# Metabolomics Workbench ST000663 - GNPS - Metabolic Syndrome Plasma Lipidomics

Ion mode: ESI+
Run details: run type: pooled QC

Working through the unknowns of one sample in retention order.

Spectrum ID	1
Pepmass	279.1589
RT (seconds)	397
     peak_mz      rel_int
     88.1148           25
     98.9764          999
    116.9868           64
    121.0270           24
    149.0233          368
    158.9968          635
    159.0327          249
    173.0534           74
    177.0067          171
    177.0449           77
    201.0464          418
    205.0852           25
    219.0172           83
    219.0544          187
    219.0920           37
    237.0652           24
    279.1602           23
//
Reads as calcium adduct ion (CaC10H27N2O4+).

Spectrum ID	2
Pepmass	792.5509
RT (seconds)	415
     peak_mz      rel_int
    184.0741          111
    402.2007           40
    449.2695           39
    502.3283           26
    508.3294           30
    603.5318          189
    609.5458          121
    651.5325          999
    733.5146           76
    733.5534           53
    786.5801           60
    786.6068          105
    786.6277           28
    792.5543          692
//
The ion is C45H79NO8P+.

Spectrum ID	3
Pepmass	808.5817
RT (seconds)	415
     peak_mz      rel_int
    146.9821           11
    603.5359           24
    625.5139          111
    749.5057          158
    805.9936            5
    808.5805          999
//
Tentative composition C44H84NNaO8P+.
Peaks:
  146.9821: C2H5NaO4P+
  749.5057: C41H75NaO8P+ loss of C3H9N
  808.5805: C44H84NNaO8P+ (precursor)

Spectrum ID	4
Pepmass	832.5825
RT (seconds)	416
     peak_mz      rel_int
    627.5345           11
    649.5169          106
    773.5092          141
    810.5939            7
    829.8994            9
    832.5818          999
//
C46H84NNaO8P+; most likely C46H84NO8P as [M+Na]+. No structure assigned.
Peaks:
  773.5092: C43H75NaO8P+ loss of C3H9N
  832.5818: C46H84NNaO8P+ (precursor)

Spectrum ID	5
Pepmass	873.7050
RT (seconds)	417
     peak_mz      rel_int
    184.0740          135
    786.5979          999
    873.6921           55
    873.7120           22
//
Tentative composition C49H98N2O8P+.
Peaks:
  184.0740: C5H15NO4P+
  786.5979: C44H85NO8P+ loss of C5H13N
  873.7120: C49H98N2O8P+ (precursor)

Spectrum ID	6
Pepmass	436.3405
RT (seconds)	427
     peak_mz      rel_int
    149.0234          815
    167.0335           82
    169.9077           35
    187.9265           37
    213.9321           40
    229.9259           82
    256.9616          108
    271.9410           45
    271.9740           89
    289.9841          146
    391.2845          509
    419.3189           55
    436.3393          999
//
Tentative composition C26H46NO4+. The call may need more than this one scan.
Peaks:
  149.0234: C8H5O3+
  167.0335: C8H7O4+
  391.2845: C24H39O4+ loss of C2H7N
  436.3393: C26H46NO4+ (precursor)

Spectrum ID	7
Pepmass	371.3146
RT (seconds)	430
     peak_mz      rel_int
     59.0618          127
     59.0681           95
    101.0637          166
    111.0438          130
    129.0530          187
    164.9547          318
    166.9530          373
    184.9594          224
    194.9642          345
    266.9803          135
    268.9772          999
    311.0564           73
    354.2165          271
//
Tentative composition C22H43O4+. The call may need more than this one scan. Some main peaks are unassigned, so the spectrum may be mixed.

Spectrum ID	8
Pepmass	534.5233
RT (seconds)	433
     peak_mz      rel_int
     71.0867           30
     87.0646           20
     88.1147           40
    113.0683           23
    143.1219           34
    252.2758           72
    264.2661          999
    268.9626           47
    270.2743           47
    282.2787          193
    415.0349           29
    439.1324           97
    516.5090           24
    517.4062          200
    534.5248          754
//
The ion is C35H68NO2+. This scan alone may not settle the call.

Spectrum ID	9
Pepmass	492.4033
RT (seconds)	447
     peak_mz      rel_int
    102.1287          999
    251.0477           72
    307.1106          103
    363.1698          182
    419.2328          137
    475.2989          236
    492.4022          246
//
Fragments with one fitting formula: 102.1287 C6H16N+. Candidate ion formulas, none certain: C30H54NO4+ 0.49. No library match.

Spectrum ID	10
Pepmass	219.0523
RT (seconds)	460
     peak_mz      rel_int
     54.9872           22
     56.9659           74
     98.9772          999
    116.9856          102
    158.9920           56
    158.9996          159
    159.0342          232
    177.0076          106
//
Reads as metal adduct ion.

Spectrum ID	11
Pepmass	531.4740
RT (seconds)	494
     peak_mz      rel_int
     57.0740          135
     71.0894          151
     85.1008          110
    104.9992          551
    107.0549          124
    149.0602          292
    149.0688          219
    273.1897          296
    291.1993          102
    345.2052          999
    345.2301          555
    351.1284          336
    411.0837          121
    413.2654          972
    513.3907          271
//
Tentative composition C35H63O3+. This scan alone may not settle the call.

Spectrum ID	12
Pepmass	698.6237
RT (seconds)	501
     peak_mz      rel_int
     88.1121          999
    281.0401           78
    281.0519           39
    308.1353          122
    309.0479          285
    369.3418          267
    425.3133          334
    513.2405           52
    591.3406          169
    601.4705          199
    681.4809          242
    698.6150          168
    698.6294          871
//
Tentative composition C42H84NO6+. This scan alone may not settle the call.

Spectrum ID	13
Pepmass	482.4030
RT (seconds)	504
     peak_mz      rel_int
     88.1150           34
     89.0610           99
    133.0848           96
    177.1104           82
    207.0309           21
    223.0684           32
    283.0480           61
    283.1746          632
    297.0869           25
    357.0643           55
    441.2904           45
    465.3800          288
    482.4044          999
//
Tentative composition C25H56NO7+. The call may need more than this one scan.
Peaks:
  283.1746: C12H27O7+
  465.3800: C25H53O7+ loss of NH3
  482.4044: C25H56NO7+ (precursor)
Chance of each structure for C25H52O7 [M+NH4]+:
  CCCCCCCCCCCCCOCCOCCOCCOCCOCCOCCO, p=0.16
  CCCCCCCCCCCC(C)OCCOCCOCCOCCOCCOCCO (in silico), p=0.06
  something else, p=0.78

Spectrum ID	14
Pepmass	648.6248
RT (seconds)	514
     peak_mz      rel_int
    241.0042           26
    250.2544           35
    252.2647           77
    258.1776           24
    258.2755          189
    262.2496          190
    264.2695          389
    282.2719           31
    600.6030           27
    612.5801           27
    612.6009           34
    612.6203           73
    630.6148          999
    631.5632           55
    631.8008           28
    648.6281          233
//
Neutral losses: H2O to 630.6148. Candidate ion formulas, none certain: C42H82NO3+ 0.93. If right, neutral C42H81NO3, [M+H]+. If C42H82NO3+: peaks explained: 630.6148 C42H80NO2+, 264.2695 C18H34N+. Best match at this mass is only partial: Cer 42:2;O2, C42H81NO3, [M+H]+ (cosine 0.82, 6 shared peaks).

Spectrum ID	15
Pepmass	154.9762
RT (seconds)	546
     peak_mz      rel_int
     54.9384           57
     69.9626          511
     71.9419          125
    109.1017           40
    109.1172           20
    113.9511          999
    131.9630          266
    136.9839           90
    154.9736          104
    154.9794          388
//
Reads as inorganic or metal-containing ion.

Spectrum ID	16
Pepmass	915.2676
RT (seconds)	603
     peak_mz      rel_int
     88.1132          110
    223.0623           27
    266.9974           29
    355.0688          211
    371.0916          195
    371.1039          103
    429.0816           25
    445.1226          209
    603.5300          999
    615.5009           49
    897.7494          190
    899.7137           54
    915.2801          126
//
Reads as siloxane background ion. This scan alone may not settle the call.

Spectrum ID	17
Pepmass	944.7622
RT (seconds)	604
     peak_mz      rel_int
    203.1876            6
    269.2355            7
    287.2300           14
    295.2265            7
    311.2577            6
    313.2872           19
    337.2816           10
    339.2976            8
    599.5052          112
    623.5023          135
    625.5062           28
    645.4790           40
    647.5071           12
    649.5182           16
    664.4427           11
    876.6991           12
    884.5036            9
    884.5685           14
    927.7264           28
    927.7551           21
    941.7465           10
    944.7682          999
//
Tentative composition C59H103NNaO6+. Another ion of the same compound would help confirm this.
Peaks:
  295.2265: C18H31O3+
  599.5052: C39H67O4+
  647.5071: C43H67O4+
  944.7682: C59H103NNaO6+ (precursor)

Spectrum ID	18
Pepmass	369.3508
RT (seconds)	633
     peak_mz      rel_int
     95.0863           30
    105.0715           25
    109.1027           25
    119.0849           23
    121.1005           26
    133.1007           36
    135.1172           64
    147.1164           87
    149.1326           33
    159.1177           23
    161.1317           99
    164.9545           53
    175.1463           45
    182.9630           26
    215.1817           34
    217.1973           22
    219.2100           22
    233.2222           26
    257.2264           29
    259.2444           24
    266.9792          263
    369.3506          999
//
Tentative composition C27H45+. This scan alone may not settle the call.

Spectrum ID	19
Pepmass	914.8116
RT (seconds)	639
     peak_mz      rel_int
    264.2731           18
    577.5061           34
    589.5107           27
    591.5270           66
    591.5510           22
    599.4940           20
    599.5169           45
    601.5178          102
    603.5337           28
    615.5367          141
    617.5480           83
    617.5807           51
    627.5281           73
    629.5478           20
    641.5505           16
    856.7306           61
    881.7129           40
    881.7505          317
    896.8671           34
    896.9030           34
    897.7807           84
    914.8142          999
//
The ion is C58H108NO6+.

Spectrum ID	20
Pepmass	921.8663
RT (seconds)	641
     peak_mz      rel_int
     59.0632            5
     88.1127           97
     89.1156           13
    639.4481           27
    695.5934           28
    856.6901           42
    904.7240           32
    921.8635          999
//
Tentative composition C58H114NO6+. The selected precursor is its M+1 isotope peak.

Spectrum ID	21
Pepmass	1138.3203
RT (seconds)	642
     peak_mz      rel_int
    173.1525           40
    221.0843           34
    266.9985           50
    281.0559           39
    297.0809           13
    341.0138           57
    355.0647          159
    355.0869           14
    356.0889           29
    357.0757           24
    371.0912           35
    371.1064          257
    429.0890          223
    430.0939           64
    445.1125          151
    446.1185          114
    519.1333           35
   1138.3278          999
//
Reads as siloxane background ion.

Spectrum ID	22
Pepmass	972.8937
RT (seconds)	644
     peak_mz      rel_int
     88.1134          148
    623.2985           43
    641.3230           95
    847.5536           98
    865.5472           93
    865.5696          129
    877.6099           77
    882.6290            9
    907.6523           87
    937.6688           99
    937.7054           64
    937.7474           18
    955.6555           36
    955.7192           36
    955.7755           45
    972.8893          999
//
Tentative composition C62H118NO6+.
